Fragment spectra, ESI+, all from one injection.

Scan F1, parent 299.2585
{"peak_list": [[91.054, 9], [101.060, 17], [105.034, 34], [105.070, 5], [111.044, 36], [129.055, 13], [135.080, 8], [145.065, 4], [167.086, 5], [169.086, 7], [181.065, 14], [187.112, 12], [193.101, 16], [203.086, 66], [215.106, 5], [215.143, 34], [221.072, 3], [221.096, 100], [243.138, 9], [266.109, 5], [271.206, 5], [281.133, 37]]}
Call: Tentative composition C18H35O3+. Another ion of the same compound would help confirm this. Retention 15.1 min.

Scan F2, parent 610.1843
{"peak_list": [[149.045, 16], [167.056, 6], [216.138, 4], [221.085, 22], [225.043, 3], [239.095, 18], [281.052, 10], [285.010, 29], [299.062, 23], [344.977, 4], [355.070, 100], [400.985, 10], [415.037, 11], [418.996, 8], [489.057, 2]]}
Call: Reads as siloxane background ion. Retention 15.8 min.

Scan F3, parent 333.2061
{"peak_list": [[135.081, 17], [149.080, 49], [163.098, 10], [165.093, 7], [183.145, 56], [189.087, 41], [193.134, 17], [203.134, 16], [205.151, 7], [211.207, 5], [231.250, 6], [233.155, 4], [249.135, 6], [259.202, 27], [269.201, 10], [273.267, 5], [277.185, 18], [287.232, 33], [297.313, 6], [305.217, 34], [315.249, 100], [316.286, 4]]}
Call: Tentative composition C20H29O4+. Some main peaks are unassigned, so the spectrum may be mixed. Retention 16.0 min.

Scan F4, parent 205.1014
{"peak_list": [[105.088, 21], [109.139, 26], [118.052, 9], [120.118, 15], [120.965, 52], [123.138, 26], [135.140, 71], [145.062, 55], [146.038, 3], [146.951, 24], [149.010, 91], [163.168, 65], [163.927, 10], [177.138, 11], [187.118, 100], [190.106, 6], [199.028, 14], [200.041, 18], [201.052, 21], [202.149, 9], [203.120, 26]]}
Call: Tentative composition C16H13+. Another ion of the same compound would help confirm this. Some main peaks are unassigned, so the spectrum may be mixed. Retention 15.0 min.

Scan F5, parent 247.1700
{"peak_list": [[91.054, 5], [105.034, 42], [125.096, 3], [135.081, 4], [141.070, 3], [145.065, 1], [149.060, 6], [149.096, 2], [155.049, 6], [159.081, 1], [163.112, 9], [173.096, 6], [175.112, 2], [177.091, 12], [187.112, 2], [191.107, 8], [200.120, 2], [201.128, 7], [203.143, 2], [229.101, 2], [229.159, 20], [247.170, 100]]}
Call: C16H23O2+; most likely C16H22O2 as [M+H]+. No structure assigned. Retention 16.5 min.
Peaks: 247.170 = precursor; 229.159 = C16H21O+ (H2O lost); 203.143 = C14H19O+ (C2H4O lost); 201.128 = C14H17O+ (C2H6O lost); 191.107 = C12H15O2+ (C4H8 lost); 177.091 = C11H13O2+ (C5H10 lost); 175.112 = C12H15O+ (C4H8O lost); 173.096 = C12H13O+ (C4H10O lost); 163.112 = C11H15O+ (C5H8O lost); 149.096 = C10H13O+ (C6H10O lost); 149.060 = C9H9O2+ (C7H14 lost); 135.081 = C9H11O+ (C7H12O lost); 125.096 = C8H13O+ (C8H10O lost); 105.034 = C7H5O+ (C9H18O lost); 91.054 = C7H7+ (C9H16O2 lost)

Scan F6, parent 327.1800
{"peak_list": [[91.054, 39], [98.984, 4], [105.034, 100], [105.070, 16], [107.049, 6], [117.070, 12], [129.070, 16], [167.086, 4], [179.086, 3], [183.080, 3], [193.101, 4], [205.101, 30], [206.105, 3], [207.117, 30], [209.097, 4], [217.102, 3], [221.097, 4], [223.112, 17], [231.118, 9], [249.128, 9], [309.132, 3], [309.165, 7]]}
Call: Ranked ion formulas (unconfirmed): C17H27O6+ (66% of fragment height). By mass alone: 117.070 C9H9+, 107.049 C7H7O+, 105.070 C8H9+, 91.054 C7H7+. Commonly read as 91.054 (benzyl or tropylium), though other structures fit. Retention 15.6 min.

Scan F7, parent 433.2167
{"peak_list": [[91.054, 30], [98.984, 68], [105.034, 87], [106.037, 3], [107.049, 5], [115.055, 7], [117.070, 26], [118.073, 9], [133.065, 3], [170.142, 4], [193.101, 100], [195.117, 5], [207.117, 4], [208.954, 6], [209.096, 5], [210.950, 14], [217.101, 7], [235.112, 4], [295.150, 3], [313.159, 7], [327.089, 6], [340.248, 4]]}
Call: By mass alone: 117.070 C9H9+, 115.055 C9H7+, 91.054 C7H7+. Commonly read as 91.054 (benzyl or tropylium), though other structures fit. Retention 18.7 min.

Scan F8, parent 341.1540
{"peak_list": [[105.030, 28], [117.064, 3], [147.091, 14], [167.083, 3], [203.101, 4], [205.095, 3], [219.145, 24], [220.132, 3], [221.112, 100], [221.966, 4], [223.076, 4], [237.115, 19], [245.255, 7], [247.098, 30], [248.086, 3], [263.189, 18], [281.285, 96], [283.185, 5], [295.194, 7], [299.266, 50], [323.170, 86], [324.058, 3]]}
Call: Tentative composition C24H21O2+. This scan alone may not settle the call. Some main peaks are unassigned, so the spectrum may be mixed. Retention 15.8 min.

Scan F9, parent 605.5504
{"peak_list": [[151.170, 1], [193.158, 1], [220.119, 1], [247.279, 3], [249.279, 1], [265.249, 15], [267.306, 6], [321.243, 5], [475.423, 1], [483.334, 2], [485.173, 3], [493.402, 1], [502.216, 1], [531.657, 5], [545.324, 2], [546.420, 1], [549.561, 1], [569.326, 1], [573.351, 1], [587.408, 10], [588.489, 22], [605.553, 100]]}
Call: Ion formula C39H73O4+; adduct and structure open. This scan alone may not settle the call. Retention 19.0 min.

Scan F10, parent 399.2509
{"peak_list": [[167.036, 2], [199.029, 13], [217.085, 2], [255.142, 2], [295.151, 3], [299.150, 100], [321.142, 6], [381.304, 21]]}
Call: Ion formula C18H40O7P+; adduct and structure open. This scan alone may not settle the call. Some main peaks are unassigned, so the spectrum may be mixed. Retention 16.2 min.

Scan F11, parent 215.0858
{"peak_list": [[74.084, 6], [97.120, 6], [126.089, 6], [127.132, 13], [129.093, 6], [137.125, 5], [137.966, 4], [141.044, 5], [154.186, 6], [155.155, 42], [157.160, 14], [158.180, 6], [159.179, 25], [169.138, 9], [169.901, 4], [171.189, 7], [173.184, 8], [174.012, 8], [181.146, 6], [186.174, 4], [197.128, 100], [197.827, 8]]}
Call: No annotation. Retention 17.1 min.

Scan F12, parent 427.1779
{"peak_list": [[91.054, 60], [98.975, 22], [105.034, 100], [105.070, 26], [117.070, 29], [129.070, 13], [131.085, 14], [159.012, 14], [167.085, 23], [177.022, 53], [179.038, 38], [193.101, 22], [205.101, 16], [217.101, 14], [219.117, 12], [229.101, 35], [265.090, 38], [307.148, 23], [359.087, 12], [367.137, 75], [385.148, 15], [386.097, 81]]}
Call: By mass alone: 131.085 C10H11+, 129.070 C10H9+, 117.070 C9H9+, 105.070 C8H9+, 91.054 C7H7+. Commonly read as 91.054 (benzyl or tropylium), though other structures fit. Retention 18.9 min.

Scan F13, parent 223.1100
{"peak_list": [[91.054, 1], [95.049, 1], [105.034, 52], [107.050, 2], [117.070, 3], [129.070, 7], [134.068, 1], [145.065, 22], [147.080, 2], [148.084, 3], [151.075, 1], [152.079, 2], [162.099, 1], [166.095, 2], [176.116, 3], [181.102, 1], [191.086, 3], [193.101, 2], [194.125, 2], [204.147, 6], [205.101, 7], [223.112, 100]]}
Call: C16H15O+; most likely C16H14O as [M+H]+. No structure assigned. Retention 15.0 min.
Peaks: 223.112 = precursor; 205.101 = C16H13+ (H2O lost); 191.086 = C15H11+ (CH4O lost); 145.065 = C10H9O+ (C6H6 lost); 129.070 = C10H9+ (C6H6O lost); 117.070 = C9H9+ (C7H6O lost); 105.034 = C7H5O+ (C9H10 lost)
Candidates for C16H14O [M+H]+, with the chance of each: Dypnone, CC(=CC(=O)c1ccccc1)c1ccccc1 0.07; 3-(4-methylphenyl)-1-phenylprop-2-en-1-one, Cc1ccc(C=CC(=O)c2ccccc2)cc1 0.07; 3-cyclohepta-1,3,6-trien-1-yl-1-phenylprop-2-en-1-one, O=C(C=CC1=CC=CCC=C1)c1ccccc1 0.07; 3-cyclohepta-1,4,6-trien-1-yl-1-phenylprop-2-en-1-one, O=C(C=CC1=CCC=CC=C1)c1ccccc1 0.03; none of these 0.76

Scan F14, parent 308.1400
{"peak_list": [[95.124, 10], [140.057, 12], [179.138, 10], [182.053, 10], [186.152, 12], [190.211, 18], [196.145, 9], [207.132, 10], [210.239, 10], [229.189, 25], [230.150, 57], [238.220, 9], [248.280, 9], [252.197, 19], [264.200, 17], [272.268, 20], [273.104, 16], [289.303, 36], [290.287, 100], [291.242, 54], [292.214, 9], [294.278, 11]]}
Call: Mass differences fit H2O + NH3 to 273.104. Retention 18.1 min.

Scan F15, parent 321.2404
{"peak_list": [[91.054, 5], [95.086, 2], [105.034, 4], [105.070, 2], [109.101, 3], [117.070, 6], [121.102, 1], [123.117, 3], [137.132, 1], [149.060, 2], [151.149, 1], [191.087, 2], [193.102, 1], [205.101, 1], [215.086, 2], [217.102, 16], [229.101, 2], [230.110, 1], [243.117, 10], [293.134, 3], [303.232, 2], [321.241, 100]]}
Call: Tentative composition C18H34NaO3+. This spectrum alone may not be enough to confirm it. Retention 15.9 min.

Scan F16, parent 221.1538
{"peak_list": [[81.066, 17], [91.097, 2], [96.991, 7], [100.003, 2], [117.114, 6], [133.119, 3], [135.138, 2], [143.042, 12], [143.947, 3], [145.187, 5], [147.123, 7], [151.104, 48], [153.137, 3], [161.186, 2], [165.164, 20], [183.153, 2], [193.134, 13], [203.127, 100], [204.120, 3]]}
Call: By mass alone: 165.164 C12H21+, 117.114 C4H13N4+. Retention 14.9 min.

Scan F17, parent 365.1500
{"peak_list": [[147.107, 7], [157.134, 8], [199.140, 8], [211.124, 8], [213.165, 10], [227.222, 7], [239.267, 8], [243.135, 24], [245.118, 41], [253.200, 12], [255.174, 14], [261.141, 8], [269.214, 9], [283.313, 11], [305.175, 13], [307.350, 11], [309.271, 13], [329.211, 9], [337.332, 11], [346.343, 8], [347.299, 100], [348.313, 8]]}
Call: Tentative composition C24H22NaO2+. Another ion of the same compound would help confirm this. Retention 16.2 min.

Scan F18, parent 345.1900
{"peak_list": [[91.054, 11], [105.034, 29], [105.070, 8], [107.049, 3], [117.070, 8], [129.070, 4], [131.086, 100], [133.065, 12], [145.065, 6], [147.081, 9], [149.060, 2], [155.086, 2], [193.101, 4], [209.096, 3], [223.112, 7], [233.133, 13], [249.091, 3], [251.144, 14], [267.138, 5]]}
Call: Ranked ion formulas (unconfirmed): C17H29O7+ (70% of fragment height). By mass alone: 131.086 C10H11+, 117.070 C9H9+, 105.070 C8H9+, 91.054 C7H7+. Retention 15.5 min.

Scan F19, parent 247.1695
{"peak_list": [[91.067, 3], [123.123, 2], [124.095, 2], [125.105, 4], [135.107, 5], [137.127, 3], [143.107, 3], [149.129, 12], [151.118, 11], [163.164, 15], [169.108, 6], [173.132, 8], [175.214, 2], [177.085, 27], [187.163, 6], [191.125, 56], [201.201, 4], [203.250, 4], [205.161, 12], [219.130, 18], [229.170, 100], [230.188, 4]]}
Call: Ion formula C16H23O2+; adduct and structure open. This scan alone may not settle the call. Some main peaks are unassigned, so the spectrum may be mixed. Retention 15.3 min.

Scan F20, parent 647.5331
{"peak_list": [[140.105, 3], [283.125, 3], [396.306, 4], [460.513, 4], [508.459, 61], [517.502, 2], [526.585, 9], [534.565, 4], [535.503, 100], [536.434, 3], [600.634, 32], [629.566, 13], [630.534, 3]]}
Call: Reads as inorganic or metal-containing ion. Retention 18.7 min.

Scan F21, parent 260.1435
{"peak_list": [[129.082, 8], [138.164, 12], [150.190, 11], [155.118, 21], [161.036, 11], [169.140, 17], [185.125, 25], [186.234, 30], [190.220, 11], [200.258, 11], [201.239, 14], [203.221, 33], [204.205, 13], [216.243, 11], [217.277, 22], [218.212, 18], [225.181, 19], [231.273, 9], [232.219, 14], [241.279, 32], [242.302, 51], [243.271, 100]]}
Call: By mass alone: 155.118 C8H15N2O+. Retention 16.4 min.

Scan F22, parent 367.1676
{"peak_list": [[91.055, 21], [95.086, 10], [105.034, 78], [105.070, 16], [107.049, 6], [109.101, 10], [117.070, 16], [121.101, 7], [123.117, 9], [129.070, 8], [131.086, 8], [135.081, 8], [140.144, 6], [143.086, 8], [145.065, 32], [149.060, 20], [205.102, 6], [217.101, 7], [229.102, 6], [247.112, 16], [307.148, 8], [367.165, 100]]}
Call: Tentative composition C21H23N2O4+. Retention 17.5 min.
Peaks: 367.165 = precursor; 247.112 = C18H15O+ (C3H8N2O3 lost); 229.102 = C18H13+ (C3H10N2O4 lost); 217.101 = C17H13+ (C4H10N2O4 lost); 205.102 = C16H13+ (C5H10N2O4 lost); 149.060 = C9H9O2+; 145.065 = C10H9O+; 143.086 = C11H11+; 135.081 = C9H11O+; 131.086 = C10H11+; 129.070 = C10H9+; 123.117 = C9H15+; 121.101 = C9H13+; 117.070 = C9H9+; 109.101 = C8H13+; 107.049 = C7H7O+; 105.070 = C8H9+; 105.034 = C7H5O+; 95.086 = C7H11+; 91.055 = C7H7+

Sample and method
Organism or sample type: Homo sapiens
Mass spectrometer: LTQ Orbitrap Velos
Sample: treatment: mock infection; extract: MPLEx chloroform/methanol, lipid phase; material: primary human airway epithelial cells; method: lipidomics, positive mode, LC-MS/MS, LTQ Orbitrap Velos; time: 36 h
Study: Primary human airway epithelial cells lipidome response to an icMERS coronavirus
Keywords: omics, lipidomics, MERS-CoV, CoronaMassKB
